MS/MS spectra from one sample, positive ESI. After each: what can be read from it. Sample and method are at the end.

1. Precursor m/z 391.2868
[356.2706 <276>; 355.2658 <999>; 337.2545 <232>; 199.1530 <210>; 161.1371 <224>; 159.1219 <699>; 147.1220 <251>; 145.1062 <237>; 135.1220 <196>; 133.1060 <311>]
Composition C24H39O4+; not identified further. A better scan would help confirm this. Much of the strong signal is not assigned to this ion. Eluted at 5.1 min.

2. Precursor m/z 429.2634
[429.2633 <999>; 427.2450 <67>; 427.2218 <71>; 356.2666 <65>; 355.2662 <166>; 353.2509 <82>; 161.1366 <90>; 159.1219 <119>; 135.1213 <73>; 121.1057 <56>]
Tentative composition C24H38NaO5+. Eluted at 5.3 min.

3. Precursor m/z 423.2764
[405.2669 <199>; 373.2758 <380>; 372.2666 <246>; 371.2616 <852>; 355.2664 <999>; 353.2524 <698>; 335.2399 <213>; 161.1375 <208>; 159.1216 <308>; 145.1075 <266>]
Composition C24H39O6+; not identified further. Eluted at 5.3 min.

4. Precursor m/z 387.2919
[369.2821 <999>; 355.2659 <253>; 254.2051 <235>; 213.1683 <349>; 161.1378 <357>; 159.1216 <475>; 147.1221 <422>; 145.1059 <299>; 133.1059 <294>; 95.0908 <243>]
Composition C25H39O3+; not identified further. A better scan would help confirm this. Much of the strong signal is not assigned to this ion. Eluted at 5.7 min.

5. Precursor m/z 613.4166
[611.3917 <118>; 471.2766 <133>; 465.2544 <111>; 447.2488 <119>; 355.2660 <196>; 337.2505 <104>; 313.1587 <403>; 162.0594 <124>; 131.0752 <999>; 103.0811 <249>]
Tentative composition C30H61O12+. A better scan would help confirm this. Much of the strong signal is not assigned to this ion. Eluted at 5.8 min.

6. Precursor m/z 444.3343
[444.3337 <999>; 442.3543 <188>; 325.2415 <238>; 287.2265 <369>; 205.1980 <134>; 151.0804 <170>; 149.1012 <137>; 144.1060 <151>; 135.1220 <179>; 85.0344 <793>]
Tentative composition C24H46NO6+. Much of the strong signal is not assigned to this ion. Eluted at 6.0 min.

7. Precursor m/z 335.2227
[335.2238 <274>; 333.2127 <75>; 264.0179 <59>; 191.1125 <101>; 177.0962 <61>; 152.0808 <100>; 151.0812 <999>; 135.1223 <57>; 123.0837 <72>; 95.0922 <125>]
Tentative composition C20H31O4+. This spectrum alone may not be enough to confirm it. Much of the strong signal is not assigned to this ion. Eluted at 6.0 min.

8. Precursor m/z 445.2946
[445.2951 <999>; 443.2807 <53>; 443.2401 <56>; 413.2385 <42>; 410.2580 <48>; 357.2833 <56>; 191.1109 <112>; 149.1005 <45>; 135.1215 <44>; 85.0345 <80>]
Precursor loses H2O + NH3 to 410.2580. Eluted at 6.1 min.

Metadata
Organism or sample type: Mus musculus
Mass spectrometer: impact
Preparation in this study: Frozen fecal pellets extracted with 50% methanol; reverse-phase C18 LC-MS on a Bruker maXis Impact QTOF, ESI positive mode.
Run details: treatment: Trypanosoma cruzi infection (CL+Luc); method: LC-MS C18 positive ESI, maXis Impact; material: feces; infection phase: post; time: day 21 post-infection; extract: 50% methanol; health: Chagas disease (infected); latitude and longitude as deposited: 32.84 N, 117.26 W
Tags: Chagas, fecal, Trypanosoma cruzi
